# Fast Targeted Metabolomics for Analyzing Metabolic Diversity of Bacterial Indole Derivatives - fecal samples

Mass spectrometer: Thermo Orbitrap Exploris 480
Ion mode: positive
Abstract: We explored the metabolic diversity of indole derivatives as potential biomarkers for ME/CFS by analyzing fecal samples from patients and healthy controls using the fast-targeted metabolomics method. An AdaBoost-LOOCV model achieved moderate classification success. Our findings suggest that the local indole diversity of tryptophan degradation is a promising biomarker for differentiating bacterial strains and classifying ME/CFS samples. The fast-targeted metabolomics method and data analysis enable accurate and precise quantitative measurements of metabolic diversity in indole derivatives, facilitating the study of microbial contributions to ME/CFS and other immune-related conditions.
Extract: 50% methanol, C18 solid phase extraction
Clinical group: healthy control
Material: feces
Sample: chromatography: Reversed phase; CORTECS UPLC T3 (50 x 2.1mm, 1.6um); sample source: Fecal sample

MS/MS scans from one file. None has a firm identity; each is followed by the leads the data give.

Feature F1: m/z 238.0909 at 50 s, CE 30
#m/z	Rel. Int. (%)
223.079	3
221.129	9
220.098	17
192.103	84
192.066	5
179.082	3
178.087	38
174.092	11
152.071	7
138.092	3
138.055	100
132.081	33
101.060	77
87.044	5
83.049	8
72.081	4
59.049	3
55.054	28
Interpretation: Best ion formula, uncertain: C11H13N2O4+. What was isolated is the M+1 isotope of that ion. (p = 0.72)

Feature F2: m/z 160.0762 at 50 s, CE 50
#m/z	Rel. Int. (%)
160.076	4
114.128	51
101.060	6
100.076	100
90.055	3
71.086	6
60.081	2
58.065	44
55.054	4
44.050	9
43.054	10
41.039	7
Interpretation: Best ion formula, uncertain: C10H10NO+. A better scan would help confirm this.

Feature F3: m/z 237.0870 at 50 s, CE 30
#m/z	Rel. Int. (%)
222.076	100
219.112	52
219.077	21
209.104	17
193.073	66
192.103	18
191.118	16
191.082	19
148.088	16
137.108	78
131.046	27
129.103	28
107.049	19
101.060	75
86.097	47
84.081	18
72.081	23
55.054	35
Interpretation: Best ion formula, uncertain: C11H13N2O4+. A better scan would help confirm this.
